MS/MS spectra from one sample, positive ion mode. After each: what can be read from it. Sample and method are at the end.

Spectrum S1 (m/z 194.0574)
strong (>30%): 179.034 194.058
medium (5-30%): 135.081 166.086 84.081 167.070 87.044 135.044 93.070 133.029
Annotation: Low-mass fragments fit 87.044 C4H7O2+, 84.081 C5H10N+. No formula scored well. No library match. RT = 102 s

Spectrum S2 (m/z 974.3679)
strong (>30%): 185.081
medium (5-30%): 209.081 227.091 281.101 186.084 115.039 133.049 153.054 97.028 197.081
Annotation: Tentative composition C40H64NO26+. (p = 0.67). RT = 103 s.
Peaks:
  97.028: C5H5O2+
  115.039: C5H7O3+
  133.049: C5H9O4+
  153.054: C8H9O3+
  185.081: C9H13O4+
  197.081: C10H13O4+
  209.081: C11H13O4+
  227.091: C11H15O5+
  281.101: C14H17O6+

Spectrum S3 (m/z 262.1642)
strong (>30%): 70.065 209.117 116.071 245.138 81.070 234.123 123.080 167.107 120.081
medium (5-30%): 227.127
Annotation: Tentative composition C12H24NO5+. (p = 0.59). RT = 104 s.
Peaks:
  70.065: C4H8N+
  81.070: C6H9+
  116.071: C5H10NO2+
  120.081: C8H10N+
  167.107: C10H15O2+ (loss of C2H9NO3)
  209.117: C12H17O3+ (loss of 2 H2O + NH3)
  227.127: C12H19O4+ (loss of H2O + NH3)
  245.138: C12H21O5+ (loss of NH3)

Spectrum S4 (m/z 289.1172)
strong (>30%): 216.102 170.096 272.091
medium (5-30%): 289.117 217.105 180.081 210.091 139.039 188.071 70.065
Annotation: Tentatively O=C(O)CCC1NC(C(=O)O)Cc2c1[nH]c1ccccc21 (C15H16N2O4, [M+H]+). Likely class: Harmala alkaloids. (p = 0.55). RT = 106 s.
Possible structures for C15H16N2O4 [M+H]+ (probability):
  O=C(O)CCC1NC(C(=O)O)Cc2c1[nH]c1ccccc21 55%
  O=C(O)CCC1(C(=O)O)NCCc2c1[nH]c1ccccc21 4%
  something else 41%
Peaks:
  70.065: C4H8N+
  139.039: C7H7O3+
  170.096: C12H12N+
  180.081: C13H10N+
  188.071: C11H10NO2+
  210.091: C14H12NO+ (loss of CH5NO3)
  216.102: C13H14NO2+ (loss of C2H3NO2)
  272.091: C15H14NO4+ (loss of NH3)
  289.117: precursor

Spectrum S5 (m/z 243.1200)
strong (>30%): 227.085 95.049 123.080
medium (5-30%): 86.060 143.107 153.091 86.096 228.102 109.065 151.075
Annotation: Low-mass fragments fit 86.096 C5H12N+, 86.060 C4H8NO+. No formula scored well. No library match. RT = 107 s

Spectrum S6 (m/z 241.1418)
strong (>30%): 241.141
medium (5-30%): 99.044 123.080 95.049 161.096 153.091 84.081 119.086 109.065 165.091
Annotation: Low-mass fragments fit 119.086 C9H11+, 84.081 C5H10N+. No formula scored well. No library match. RT = 108 s

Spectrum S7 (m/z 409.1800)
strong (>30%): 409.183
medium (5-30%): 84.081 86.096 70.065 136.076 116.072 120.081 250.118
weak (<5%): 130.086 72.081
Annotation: Low-mass fragments fit 120.081 C8H10N+, 86.096 C5H12N+, 84.081 C5H10N+, 72.081 C4H10N+, 70.065 C4H8N+. No formula scored well. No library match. RT = 109 s

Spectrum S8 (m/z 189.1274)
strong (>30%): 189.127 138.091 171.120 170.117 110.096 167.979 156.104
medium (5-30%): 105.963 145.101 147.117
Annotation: Composition C13H17O+; not identified further. A better scan would help confirm this. Some main peaks are unassigned, so the spectrum may be mixed. RT = 110 s

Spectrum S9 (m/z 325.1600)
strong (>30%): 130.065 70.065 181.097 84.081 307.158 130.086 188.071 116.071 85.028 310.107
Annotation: Low-mass fragments fit 130.065 C9H8N+, 116.071 C5H10NO2+, 85.028 C4H5O2+, 84.081 C5H10N+, 70.065 C4H8N+. Tentative formulas, best first: C12H25N2O8+ (score 0.11, explains 72%). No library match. RT = 110 s

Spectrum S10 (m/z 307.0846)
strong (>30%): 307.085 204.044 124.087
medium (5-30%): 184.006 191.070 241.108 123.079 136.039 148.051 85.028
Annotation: Tentatively Cc1cc(C)nc(NS(=O)(=O)c2ccc(NC=O)cc2)n1 (C13H14N4O3S, [M+H]+). Likely class: Benzene and substituted derivatives. (p = 0.69). RT = 112 s.
Possible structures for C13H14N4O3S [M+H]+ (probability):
  Cc1cc(C)nc(NS(=O)(=O)c2ccc(NC=O)cc2)n1 69%
  something else 31%
Peaks:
  85.028: C4H5O2+
  124.087: C6H10N3+
  136.039: C7H6NO2+
  148.051: C7H6N3O+
  184.006: C7H6NO3S+
  191.070: C11H11O3+
  204.044: C6H10N3O3S+
  241.108: C13H13N4O+ (loss of H2O2S)
  307.085: precursor

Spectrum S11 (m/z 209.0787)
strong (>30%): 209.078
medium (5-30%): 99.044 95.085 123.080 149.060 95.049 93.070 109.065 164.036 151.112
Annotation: Low-mass fragments fit 95.085 C7H11+, 93.070 C7H9+. No formula scored well. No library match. RT = 112 s

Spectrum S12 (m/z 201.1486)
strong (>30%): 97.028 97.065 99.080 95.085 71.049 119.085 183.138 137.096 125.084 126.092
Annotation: Precursor loses H2O to 183.138. Low-mass fragments fit 95.085 C7H11+. No formula scored well. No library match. RT = 113 s

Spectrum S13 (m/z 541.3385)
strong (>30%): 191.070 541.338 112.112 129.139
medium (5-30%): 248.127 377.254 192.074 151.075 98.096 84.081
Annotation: Likely formula C30H44N4O5 ([M+H]+, ion C30H45N4O5+). (p = 0.90). RT = 114 s.
Peaks:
  84.081: C5H10N+
  98.096: C6H12N+
  112.112: C7H14N+
  129.139: C7H17N2+
  151.075: C9H11O2+
  191.070: C11H11O3+
  248.127: C14H18NO3+
  377.254: C20H33N4O3+
  541.338: precursor

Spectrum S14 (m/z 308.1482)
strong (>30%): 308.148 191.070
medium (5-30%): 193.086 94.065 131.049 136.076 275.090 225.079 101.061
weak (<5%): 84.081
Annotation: Tentative composition C16H22NO5+. (p = 0.57). RT = 114 s.
Peaks:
  84.081: C5H10N+
  94.065: C6H8N+
  101.061: C5H9O2+
  131.049: C9H7O+
  136.076: C8H10NO+
  191.070: C11H11O3+
  193.086: C11H13O3+
  225.079: C14H11NO2+•
  308.148: precursor

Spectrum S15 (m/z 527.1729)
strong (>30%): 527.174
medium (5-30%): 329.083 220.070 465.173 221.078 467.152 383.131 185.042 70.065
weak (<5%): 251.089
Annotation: Precursor loses C2H4O2 to 467.152. Low-mass fragments fit 70.065 C4H8N+. No formula scored well. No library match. RT = 115 s

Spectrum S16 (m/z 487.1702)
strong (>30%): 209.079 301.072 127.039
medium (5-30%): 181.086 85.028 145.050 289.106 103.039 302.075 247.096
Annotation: Low-mass fragments fit 103.039 C4H7O3+, 85.028 C4H5O2+. No formula scored well. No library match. RT = 115 s

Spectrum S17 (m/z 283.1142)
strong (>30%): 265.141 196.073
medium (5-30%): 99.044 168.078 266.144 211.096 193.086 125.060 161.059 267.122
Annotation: No formula scored well. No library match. RT = 115 s

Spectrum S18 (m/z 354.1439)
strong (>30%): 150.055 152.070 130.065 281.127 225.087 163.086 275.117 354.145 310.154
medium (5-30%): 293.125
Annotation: Likely formula C19H19N3O4 ([M+H]+, ion C19H20N3O4+). (p = 0.85). RT = 116 s.
Possible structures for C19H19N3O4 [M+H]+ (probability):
  Cc1ncc(CO)c(C2NC(C(=O)O)Cc3c2[nH]c2ccccc32)c1O 46%
  Cc1ncc(CO)c(C=NC(Cc2c[nH]c3ccccc23)C(=O)O)c1O 9%
  O=C(O)C1=CC(=CC=NC(Cc2c[nH]c3ccccc23)C(=O)O)CCN1 3%
  something else 42%
Peaks:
  130.065: C9H8N+
  150.055: C8H8NO2+
  152.070: C8H10NO2+
  163.086: C9H11N2O+
  225.087: C10H13N2O4+
  275.117: C18H15N2O+ (loss of CH5NO3)
  281.127: C17H17N2O2+ (loss of C2H3NO2)
  310.154: C18H20N3O2+ (loss of CO2)
  354.145: precursor

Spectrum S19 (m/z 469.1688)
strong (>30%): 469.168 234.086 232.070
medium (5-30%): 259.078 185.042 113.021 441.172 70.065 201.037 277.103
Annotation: Precursor loses CO to 441.172. Low-mass fragments fit 70.065 C4H8N+. No formula scored well. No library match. RT = 116 s

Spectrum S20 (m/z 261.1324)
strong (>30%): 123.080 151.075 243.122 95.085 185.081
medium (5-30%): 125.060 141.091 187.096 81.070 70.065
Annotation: Precursor loses H2O to 243.122, C6H12O6 to 81.070. Low-mass fragments fit 95.085 C7H11+, 81.070 C6H9+, 70.065 C4H8N+. No formula scored well. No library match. RT = 116 s

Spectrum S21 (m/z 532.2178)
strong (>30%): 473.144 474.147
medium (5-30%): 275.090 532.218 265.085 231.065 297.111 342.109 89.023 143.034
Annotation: Precursor loses C3H9N to 473.144. Low-mass fragments fit 89.023 C3H5O3+. No formula scored well. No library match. RT = 116 s

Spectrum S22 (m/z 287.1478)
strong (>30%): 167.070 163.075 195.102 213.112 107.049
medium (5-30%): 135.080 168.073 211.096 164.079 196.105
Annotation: Likely formula C14H22O6 ([M+H]+, ion C14H23O6+). (p = 0.86). RT = 117 s.
Possible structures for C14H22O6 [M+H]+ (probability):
  COc1cc(CCCO)cc(OC)c1OC(CO)CO 14%
  something else 86%
Peaks:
  107.049: C7H7O+
  135.080: C9H11O+
  167.070: C9H11O3+
  195.102: C11H15O3+ (loss of C3H8O3)
  211.096: C11H15O4+ (loss of C3H8O2)
  213.112: C11H17O4+ (loss of C3H6O2)

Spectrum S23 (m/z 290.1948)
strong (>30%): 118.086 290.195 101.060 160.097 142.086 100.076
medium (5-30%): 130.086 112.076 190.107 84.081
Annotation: Tentative formulas, best first: C14H28NO5+ (score 0.85, explains 94%). If right, neutral C14H27NO5, [M+H]+. Assuming C14H28NO5+: fragments: 190.107 C8H16NO4+, 160.097 C7H14NO3+, 142.086 C7H12NO2+, 130.086 C6H12NO2+, 118.086 C5H12NO2+, 112.076 C6H10NO+, 101.060 C5H9O2+, 100.076 C5H10NO+, 84.081 C5H10N+. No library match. RT = 117 s

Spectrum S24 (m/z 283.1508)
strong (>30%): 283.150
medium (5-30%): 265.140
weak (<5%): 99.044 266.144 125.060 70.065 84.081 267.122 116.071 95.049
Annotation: Precursor loses H2O to 265.140. Low-mass fragments fit 116.071 C5H10NO2+, 84.081 C5H10N+, 70.065 C4H8N+. No formula scored well. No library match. RT = 117 s

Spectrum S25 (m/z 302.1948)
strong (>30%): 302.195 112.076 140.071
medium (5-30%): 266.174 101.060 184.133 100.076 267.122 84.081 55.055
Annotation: Likely formula C15H27NO5 ([M+H]+, ion C15H28NO5+). (p = 0.89). RT = 118 s.
Peaks:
  55.055: C4H7+
  84.081: C5H10N+
  100.076: C5H10NO+
  101.060: C5H9O2+
  112.076: C6H10NO+
  140.071: C7H10NO2+
  184.133: C10H18NO2+
  266.174: C15H24NO3+ (loss of 2 H2O)
  302.195: precursor

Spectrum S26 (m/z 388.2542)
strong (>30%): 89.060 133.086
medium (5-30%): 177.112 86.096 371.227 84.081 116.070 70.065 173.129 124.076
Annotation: [M+NH4]+ of C16H34O9, probably Octaethylene glycol, OCCOCCOCCOCCOCCOCCOCCOCCO. Likely class: Organooxygen compounds. (p = 0.86). RT = 118 s.
Possible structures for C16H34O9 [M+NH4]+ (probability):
  Octaethylene glycol, OCCOCCOCCOCCOCCOCCOCCOCCO 86%
  something else 14%
Peaks:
  89.060: C4H9O2+ from *CCOCCO
  133.086: C6H13O3+ from *CCOCCOCCO
  177.112: C8H17O4+ from *CCOCCOCCOCCO
  371.227: C16H35O9+ (loss of NH3)

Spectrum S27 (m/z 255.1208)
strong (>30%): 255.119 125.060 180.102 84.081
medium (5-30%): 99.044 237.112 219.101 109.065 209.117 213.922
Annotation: Low-mass fragments fit 84.081 C5H10N+. No formula scored well. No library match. RT = 119 s

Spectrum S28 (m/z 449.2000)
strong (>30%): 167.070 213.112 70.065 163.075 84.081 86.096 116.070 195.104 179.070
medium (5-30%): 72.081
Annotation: Low-mass fragments fit 116.070 C5H10NO2+, 86.096 C5H12N+, 84.081 C5H10N+, 72.081 C4H10N+, 70.065 C4H8N+. No formula scored well. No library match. RT = 119 s

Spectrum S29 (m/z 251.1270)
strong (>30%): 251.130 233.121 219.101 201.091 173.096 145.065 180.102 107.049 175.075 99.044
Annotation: Precursor loses CH4O to 219.101. No formula scored well. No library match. RT = 120 s

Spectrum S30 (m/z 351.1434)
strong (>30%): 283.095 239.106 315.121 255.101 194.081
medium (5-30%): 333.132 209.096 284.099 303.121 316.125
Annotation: Precursor loses H2O to 333.132, 2 H2O to 315.121. No formula scored well. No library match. RT = 121 s

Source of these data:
Organism: Homo sapiens
Instrument: Q Exactive
Preparation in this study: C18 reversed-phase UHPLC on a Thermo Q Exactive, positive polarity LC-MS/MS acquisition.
Method: C18 RP-UHPLC, positive mode, Q Exactive
Material: feces
Data set: ONR HumanStudy
Repository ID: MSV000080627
